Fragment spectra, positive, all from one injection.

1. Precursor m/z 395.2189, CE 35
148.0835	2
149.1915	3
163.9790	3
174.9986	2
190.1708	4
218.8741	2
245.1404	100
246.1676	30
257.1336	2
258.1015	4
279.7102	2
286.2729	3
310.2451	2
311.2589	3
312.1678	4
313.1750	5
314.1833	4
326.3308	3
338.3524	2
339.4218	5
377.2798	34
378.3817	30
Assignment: Tentative composition C21H27N6O2+. Confidence 0.53. tR 83.4 min.
Fragment ions: m/z 245.1404 C13H17N4O+

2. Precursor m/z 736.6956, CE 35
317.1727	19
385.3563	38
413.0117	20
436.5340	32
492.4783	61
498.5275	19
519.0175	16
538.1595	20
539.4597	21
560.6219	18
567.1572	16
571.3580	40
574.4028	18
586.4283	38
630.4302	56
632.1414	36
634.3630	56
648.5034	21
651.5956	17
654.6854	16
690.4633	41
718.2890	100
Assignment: Tentative composition C50H90NO2+. Much of the strong signal is not assigned to this ion. tR 80.4 min.

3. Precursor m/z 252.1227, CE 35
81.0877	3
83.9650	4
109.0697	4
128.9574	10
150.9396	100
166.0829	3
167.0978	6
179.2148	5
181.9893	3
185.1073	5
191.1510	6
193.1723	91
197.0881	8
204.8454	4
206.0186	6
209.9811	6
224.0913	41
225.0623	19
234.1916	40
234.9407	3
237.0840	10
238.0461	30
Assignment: Tentative composition C13H18NO4+. Much of the strong signal is not assigned to this ion. tR 82.4 min.

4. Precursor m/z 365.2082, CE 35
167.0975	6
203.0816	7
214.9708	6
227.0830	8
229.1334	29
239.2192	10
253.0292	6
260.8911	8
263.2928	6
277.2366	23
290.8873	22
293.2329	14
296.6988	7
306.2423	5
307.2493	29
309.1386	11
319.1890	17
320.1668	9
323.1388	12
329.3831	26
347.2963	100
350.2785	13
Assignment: Tentative composition C22H30NaO3+. Another ion of the same compound would help confirm this. Much of the strong signal is not assigned to this ion. tR 84.7 min.

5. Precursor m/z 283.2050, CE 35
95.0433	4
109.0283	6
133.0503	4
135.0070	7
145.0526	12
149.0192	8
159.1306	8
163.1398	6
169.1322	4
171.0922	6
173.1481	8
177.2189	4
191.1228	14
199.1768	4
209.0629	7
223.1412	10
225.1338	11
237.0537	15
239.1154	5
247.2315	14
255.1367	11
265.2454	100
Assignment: Unassigned. tR 81.7 min.

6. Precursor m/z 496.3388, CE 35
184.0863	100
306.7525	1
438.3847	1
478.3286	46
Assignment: Tentative composition C24H51NO7P+. This scan alone may not settle the call. Confidence 0.79. tR 84.7 min.
Fragment ions: m/z 478.3286 C24H49NO6P+ (loss of H2O)

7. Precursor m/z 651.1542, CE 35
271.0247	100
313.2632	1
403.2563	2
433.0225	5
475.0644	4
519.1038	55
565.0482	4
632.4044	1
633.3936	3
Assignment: Formula candidates: C21H37N2O17P2+ 0.12. tR 83.5 min.

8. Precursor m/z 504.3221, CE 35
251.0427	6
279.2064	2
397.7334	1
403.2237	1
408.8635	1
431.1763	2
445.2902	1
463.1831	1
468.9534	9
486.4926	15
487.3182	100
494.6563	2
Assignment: Tentative composition C29H47NO4P+. Another ion of the same compound would help confirm this. tR 84.4 min.

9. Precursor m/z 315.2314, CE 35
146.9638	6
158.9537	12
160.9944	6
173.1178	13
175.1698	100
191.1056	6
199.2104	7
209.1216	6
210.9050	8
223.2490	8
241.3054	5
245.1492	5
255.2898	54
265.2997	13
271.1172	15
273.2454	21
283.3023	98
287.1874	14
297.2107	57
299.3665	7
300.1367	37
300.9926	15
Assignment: Tentative composition C21H31O2+. Much of the strong signal is not assigned to this ion. tR 82.2 min.

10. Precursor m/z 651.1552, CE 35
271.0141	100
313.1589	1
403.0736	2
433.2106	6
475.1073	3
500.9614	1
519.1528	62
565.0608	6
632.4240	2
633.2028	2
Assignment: Formula candidates: C21H37N2O17P2+ 0.33. tR 87.4 min.

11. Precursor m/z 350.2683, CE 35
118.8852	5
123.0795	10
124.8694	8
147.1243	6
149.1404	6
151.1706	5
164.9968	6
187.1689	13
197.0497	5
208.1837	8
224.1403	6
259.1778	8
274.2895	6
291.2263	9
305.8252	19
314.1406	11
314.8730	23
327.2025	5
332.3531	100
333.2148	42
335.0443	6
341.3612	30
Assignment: Tentative composition C21H36NO3+. Much of the strong signal is not assigned to this ion. tR 82.1 min.

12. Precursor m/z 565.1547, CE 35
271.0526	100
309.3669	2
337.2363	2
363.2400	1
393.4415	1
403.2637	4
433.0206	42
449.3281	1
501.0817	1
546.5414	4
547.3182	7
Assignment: Tentative composition C26H29O14+. This scan alone may not settle the call. tR 84.9 min.

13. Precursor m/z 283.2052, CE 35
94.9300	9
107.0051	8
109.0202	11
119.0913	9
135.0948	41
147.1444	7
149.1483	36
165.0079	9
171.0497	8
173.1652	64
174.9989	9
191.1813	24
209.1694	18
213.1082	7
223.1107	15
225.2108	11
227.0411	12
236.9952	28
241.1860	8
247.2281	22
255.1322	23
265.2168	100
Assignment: No annotation. The spectrum may be mixed. tR 85.3 min.

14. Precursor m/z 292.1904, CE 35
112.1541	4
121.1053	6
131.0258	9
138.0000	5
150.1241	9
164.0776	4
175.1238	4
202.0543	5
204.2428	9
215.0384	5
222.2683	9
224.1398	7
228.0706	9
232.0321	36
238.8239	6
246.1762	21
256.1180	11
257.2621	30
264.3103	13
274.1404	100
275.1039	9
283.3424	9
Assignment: Tentative composition C17H26NO3+. Much of the strong signal is not assigned to this ion. tR 85.9 min.

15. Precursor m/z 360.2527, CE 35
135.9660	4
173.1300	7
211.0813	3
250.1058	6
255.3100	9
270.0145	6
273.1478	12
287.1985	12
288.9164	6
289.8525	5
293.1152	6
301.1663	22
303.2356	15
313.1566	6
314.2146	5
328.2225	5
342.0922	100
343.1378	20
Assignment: Tentative composition C22H34NO3+. Another ion of the same compound would help confirm this. Much of the strong signal is not assigned to this ion. tR 84.8 min.

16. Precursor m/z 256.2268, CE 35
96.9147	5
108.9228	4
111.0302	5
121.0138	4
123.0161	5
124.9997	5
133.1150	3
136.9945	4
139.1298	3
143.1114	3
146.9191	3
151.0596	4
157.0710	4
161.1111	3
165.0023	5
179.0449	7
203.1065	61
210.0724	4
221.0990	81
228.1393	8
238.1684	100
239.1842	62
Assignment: Tentative composition C15H30NO2+. Much of the strong signal is not assigned to this ion. tR 80.8 min.

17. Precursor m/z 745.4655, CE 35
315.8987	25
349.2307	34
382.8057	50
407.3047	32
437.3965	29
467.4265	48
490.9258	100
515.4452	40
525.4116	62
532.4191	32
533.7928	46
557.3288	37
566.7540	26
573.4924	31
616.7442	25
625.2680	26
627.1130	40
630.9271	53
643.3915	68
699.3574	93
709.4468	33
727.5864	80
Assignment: Mass differences fit 2 H2O to 709.4468. tR 83.2 min.

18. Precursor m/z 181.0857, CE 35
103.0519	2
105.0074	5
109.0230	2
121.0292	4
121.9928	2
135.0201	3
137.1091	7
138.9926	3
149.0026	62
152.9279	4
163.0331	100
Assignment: Tentative composition C10H13O3+. Much of the strong signal is not assigned to this ion. tR 82.4 min.

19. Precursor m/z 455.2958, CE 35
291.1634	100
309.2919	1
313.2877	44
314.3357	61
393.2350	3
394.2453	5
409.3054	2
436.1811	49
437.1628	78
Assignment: Tentative composition C21H45NO7P+. The selected precursor is its M+1 isotope peak. tR 83.3 min.

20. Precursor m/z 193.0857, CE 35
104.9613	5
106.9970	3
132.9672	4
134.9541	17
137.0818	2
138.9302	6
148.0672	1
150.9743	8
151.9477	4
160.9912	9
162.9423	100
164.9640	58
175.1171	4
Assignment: Tentative composition C11H13O3+. This scan alone may not settle the call. Much of the strong signal is not assigned to this ion. The spectrum may be mixed. tR 82.1 min.

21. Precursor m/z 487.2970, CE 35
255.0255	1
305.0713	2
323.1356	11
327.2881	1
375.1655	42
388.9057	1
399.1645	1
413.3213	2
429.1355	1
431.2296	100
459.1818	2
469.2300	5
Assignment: Tentative composition C29H44O4P+. Much of the strong signal is not assigned to this ion. tR 84.3 min.

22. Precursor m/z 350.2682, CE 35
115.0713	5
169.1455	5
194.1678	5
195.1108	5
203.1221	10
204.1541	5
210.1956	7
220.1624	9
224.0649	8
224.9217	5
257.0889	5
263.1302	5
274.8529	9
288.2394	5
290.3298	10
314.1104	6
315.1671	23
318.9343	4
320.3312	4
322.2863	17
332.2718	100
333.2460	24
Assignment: Tentative composition C21H36NO3+. Much of the strong signal is not assigned to this ion. tR 82.7 min.

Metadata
Listed for the study as a whole: Petroselinum crispum, blank sample
Acquired on: LTQ-FT (Thermo Fisher Scientific)
Sample: organism: Petroselinum crispum; tissue: shoot; cultivar: Paramount; treatment: greenhouse grown
Data set: LC-MS analysis of parsley
Accession: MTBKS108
